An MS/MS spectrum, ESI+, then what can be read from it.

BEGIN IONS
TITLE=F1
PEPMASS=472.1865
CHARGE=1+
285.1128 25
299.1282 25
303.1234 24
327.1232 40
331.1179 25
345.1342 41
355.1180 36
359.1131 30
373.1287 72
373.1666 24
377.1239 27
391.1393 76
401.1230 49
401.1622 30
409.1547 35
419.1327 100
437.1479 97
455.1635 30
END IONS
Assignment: Tentative composition C27H26N3O5+. (p = 0.70). Eluted at 3.0 min.
Assigned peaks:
- m/z 285.1128 C17H17O4+
- m/z 299.1282 C18H19O4+
- m/z 303.1234 C17H19O5+
- m/z 327.1232 C19H19O5+
- m/z 331.1179 C16H17N3O5+•
- m/z 355.1180 C18H17N3O5+•
- m/z 373.1666 C24H23NO3+•
- m/z 401.1622 C25H23NO4+•
- m/z 409.1547 C26H21N2O3+ (loss of CH5NO2)
- m/z 437.1479 C27H21N2O4+ (loss of H2O + NH3)

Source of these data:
Source given for the study: environmental samples
Acquired on: Q Exactive
Study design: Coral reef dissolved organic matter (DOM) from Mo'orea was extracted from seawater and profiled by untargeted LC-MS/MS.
Method: Q Exactive LC-MS/MS, PPL extract
Setting: coral reef, Mo'orea
Material: seawater DOM (PPL extract)
Data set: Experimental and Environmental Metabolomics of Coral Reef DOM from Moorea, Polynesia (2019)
